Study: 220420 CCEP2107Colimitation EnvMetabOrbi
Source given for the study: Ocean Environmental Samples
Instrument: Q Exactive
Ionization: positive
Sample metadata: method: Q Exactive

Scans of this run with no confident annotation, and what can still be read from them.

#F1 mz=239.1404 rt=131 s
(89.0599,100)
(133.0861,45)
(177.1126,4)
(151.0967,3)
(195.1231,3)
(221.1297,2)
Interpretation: C12H19N2O3+; most likely C12H18N2O3 as [M+H]+. No structure assigned. Estimated probability 0.86.
Candidates for C12H18N2O3 [M+H]+, with the chance of each: 0.15 Secobarbital, C=CCC1(C(C)CCC)C(O)=NC(=O)N=C1O; 0.85 something else

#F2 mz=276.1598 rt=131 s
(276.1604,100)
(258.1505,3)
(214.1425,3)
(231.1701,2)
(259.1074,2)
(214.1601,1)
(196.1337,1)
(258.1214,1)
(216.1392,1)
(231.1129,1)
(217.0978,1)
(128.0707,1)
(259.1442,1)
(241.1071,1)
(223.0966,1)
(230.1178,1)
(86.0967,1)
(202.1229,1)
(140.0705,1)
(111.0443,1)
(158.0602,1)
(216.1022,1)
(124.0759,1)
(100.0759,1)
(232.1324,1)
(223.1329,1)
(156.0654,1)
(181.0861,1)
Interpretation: Fragments: 214.1601 C15H20N+, 196.1337 C11H18NO2+. Tentative composition C16H22NO3+. Estimated probability 0.80.

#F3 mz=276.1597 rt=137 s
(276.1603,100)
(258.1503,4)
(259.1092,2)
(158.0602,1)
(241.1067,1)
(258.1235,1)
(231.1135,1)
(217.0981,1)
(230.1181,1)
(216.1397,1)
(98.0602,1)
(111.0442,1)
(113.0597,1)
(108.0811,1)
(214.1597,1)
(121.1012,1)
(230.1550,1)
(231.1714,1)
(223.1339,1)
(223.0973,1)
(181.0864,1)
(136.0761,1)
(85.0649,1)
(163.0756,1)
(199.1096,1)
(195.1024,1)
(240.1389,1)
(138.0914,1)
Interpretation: Assigned ions: 230.1181 C14H16NO2+, 158.0602 C10H8NO+, 113.0597 C6H9O2+, 111.0442 C6H7O2+, 108.0811 C7H10N+, 98.0602 C5H8NO+. Composition C16H22NO3+; not identified further. Estimated probability 0.98.

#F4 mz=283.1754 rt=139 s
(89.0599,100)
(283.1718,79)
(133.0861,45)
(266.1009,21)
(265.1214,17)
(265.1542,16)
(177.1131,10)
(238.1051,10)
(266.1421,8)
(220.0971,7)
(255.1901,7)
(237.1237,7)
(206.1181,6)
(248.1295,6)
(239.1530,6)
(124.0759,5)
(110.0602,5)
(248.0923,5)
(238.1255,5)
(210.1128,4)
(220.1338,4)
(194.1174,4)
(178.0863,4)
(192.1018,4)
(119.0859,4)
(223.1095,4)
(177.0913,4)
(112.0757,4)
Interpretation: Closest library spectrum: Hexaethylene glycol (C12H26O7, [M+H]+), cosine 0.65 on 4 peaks; too weak to name it. Candidate ion formulas, none certain: C12H27O7+ (30% of fragment height). Low-mass fragments fit 133.0861 C6H13O3+, 124.0759 C7H10NO+, 110.0602 C6H8NO+, 89.0599 C4H9O2+. Possible markers: 133.0861 (polyethylene glycol unit), 89.0599 (polyethylene glycol unit).

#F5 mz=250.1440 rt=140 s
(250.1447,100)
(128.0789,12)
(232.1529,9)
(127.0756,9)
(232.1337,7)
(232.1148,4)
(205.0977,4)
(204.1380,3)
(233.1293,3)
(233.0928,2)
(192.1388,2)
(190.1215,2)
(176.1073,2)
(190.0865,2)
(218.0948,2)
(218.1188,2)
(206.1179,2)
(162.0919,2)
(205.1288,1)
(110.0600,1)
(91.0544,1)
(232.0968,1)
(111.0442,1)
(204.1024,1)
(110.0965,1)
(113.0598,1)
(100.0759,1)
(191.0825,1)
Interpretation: Tentative composition C14H20NO3+. Estimated probability 0.83.

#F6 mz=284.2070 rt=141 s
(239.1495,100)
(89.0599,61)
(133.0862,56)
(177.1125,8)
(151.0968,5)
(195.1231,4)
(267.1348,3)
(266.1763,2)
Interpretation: Fragments: 239.1495 C10H23O6+, 89.0599 C4H9O2+. [M+NH4]+ of C12H26O6; best candidate, uncertain: 3,6,9,12,15-Pentaoxaheptadecan-1-ol, CCOCCOCCOCCOCCOCCO. Estimated probability 0.55.
Candidates for C12H26O6 [M+NH4]+, with the chance of each: 0.55 3,6,9,12,15-Pentaoxaheptadecan-1-ol, CCOCCOCCOCCOCCOCCO; 0.45 something else

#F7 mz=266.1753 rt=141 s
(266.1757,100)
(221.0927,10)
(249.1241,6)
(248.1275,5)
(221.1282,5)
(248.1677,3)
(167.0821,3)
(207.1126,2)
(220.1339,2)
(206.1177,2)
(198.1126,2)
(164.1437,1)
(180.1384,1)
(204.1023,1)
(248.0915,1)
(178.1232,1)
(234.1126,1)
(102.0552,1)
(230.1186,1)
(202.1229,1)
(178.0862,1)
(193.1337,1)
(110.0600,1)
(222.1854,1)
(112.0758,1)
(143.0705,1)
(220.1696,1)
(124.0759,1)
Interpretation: Main product ions: 220.1339 C13H18NO2+, 206.1177 C12H16NO2+, 198.1126 C10H16NO3+, 164.1437 C11H18N+. Tentative composition C15H24NO3+.

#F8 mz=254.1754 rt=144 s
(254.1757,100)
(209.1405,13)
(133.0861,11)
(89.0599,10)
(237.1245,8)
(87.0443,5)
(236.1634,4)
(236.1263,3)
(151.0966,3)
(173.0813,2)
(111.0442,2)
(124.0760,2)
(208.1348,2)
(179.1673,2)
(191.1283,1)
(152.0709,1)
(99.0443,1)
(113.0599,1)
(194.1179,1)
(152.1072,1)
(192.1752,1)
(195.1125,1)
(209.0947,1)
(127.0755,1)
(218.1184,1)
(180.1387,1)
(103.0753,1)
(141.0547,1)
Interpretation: Fragments: 152.0709 C8H10NO2+, 124.0760 C7H10NO+, 113.0599 C6H9O2+, 111.0442 C6H7O2+, 99.0443 C5H7O2+, 87.0443 C4H7O2+. Tentative composition C14H24NO3+. Estimated probability 0.72.

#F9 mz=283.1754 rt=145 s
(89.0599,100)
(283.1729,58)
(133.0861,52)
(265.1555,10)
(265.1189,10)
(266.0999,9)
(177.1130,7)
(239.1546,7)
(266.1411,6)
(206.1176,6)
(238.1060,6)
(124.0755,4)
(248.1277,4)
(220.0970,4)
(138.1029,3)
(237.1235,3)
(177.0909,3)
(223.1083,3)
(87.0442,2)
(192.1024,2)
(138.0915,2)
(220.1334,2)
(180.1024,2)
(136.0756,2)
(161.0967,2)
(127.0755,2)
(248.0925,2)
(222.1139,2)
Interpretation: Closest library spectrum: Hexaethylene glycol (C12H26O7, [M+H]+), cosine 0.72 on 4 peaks; too weak to name it. Candidate ion formulas, none certain: C12H27O7+ (33% of fragment height). Low-mass fragments fit 133.0861 C6H13O3+, 89.0599 C4H9O2+. Possible markers: 133.0861 (polyethylene glycol unit), 89.0599 (polyethylene glycol unit).

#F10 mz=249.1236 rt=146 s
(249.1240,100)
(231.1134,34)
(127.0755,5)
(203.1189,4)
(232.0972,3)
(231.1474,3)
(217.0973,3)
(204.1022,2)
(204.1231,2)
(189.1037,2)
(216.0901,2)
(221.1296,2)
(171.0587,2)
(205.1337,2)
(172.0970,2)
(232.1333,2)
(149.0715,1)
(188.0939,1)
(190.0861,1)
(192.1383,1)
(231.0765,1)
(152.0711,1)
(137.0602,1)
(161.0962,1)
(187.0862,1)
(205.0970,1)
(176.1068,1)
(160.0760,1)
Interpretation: Fragment formulas: 232.0972 C13H14NO3+, 231.1134 C13H15N2O2+, 217.0973 C12H13N2O2+, 204.1022 C12H14NO2+, 203.1189 C12H15N2O+, 127.0755 C7H11O2+. C13H17N2O3+; most likely C13H16N2O3 as [M+H]+. No structure assigned. Estimated probability 0.88.
Candidates for C13H16N2O3 [M+H]+, with the chance of each: 0.05 Cc1c(N)c(O)c2c(C)c3n(c2c1O)CCC3O; 0.05 Cc1c(CO)c2c(n1C)C(=O)C=C(N(C)C)C2=O; 0.03 CC1=C(N2CC2)C(=O)C(CCO)=C(N2CC2)C1=O; 0.87 something else

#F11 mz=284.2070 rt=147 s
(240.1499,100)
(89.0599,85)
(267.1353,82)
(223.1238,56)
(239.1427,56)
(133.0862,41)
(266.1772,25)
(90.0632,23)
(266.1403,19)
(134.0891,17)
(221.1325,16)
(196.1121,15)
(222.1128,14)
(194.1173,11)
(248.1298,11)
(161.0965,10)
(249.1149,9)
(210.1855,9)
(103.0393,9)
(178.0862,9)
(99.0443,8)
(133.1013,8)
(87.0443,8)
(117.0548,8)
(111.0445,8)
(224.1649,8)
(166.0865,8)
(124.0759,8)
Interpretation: Composition C12H30NO6+; not identified further. A better scan would help confirm this.

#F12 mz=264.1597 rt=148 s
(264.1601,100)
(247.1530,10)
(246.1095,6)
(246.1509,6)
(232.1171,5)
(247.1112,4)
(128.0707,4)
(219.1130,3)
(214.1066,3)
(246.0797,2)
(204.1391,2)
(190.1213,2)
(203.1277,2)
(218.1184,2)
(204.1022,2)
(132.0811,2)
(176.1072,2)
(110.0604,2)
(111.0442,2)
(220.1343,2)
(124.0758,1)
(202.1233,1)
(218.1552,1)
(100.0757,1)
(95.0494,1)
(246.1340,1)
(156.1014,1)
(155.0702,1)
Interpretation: Fragment formulas: 218.1184 C13H16NO2+, 204.1391 C13H18NO+, 128.0707 C6H10NO2+. C15H22NO3+; most likely C15H21NO3 as [M+H]+. No structure assigned.

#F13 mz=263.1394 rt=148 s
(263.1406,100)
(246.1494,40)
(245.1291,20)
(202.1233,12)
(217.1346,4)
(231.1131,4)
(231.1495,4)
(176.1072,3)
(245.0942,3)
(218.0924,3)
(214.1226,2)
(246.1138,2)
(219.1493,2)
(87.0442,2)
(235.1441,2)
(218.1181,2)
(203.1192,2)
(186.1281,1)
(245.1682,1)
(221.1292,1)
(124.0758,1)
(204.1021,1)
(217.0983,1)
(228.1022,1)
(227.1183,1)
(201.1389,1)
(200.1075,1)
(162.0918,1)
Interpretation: Peaks explained: 245.1291 C14H17N2O2+, 202.1233 C13H16NO+. Composition C14H19N2O3+; not identified further.

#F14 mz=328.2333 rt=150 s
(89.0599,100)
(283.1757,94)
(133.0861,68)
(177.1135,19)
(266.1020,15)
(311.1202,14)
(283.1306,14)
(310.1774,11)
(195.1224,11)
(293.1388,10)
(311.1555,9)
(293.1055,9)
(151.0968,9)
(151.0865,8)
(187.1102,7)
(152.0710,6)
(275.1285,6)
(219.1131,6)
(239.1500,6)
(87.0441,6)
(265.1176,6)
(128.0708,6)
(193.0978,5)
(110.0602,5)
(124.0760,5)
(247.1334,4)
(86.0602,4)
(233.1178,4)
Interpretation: Peaks explained: 283.1757 C12H27O7+, 195.1224 C8H19O5+, 152.0710 C8H10NO2+, 151.0968 C6H15O4+, 133.0861 C6H13O3+, 89.0599 C4H9O2+. [M+NH4]+ of C14H30O7; best candidate, uncertain: CCOCCOCCOCCOCCOCCOCCO. Estimated probability 0.58.
Candidates for C14H30O7 [M+NH4]+, with the chance of each: 0.58 CCOCCOCCOCCOCCOCCOCCO; 0.42 something else

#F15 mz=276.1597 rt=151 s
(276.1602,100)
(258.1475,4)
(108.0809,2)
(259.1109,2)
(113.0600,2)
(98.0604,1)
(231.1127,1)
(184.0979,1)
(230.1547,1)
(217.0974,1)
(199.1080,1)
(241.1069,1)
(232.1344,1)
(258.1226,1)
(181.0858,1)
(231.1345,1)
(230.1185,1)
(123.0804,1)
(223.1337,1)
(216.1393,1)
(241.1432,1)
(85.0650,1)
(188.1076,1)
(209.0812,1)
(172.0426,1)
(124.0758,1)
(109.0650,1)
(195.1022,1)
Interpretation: Assigned ions: 113.0600 C6H9O2+, 108.0809 C7H10N+, 98.0604 C5H8NO+. C16H22NO3+; most likely C16H21NO3 as [M+H]+. No structure assigned. Estimated probability 0.73.
Candidates for C16H21NO3 [M+H]+, with the chance of each: 0.14 Annotine, CC12CC34C5CCCN3CC=CC4(O)C1CC5OC2=O; 0.86 something else

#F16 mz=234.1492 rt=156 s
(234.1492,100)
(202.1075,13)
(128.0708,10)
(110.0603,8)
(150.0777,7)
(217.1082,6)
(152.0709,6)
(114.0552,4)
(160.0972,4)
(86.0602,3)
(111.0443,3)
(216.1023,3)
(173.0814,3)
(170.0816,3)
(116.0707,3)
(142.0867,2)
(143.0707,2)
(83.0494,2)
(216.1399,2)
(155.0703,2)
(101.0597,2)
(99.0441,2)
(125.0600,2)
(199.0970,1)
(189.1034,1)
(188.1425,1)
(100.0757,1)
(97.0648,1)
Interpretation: Composition C14H20NO2+; not identified further. Estimated probability 0.99.

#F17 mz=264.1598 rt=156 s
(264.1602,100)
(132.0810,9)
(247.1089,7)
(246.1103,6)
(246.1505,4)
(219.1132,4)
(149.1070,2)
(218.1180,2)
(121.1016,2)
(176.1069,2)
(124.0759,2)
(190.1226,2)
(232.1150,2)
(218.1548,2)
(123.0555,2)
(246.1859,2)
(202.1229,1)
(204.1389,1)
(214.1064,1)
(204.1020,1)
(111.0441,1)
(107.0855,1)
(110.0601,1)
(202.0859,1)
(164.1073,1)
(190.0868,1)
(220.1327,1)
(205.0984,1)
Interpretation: Peaks explained: 218.1180 C13H16NO2+, 132.0810 C9H10N+. C15H22NO3+; most likely C15H21NO3 as [M+H]+. No structure assigned. Estimated probability 0.81.

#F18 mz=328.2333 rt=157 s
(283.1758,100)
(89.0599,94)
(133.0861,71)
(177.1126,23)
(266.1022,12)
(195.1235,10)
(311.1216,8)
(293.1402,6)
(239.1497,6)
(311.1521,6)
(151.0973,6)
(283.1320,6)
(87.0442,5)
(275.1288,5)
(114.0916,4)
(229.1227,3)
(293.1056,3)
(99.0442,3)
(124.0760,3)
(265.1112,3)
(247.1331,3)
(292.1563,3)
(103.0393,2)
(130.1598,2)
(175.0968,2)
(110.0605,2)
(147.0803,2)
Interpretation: Assigned ions: 283.1758 C12H27O7+, 89.0599 C4H9O2+. [M+NH4]+ of C14H30O7; best candidate, uncertain: CCOCCOCCOCCOCCOCCOCCO. Class: Organooxygen compounds. Estimated probability 0.60.
Candidates for C14H30O7 [M+NH4]+, with the chance of each: 0.60 CCOCCOCCOCCOCCOCCOCCO; 0.40 something else

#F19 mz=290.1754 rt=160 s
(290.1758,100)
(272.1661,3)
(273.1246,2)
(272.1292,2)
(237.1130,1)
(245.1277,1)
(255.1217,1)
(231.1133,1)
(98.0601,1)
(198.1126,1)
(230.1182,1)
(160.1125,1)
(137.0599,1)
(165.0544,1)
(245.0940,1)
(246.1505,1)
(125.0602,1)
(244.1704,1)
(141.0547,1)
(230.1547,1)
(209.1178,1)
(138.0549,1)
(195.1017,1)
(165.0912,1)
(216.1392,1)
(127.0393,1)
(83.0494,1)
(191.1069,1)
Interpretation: Assigned ions: 198.1126 C10H16NO3+, 98.0601 C5H8NO+. Composition C17H24NO3+; not identified further. Estimated probability 0.94.
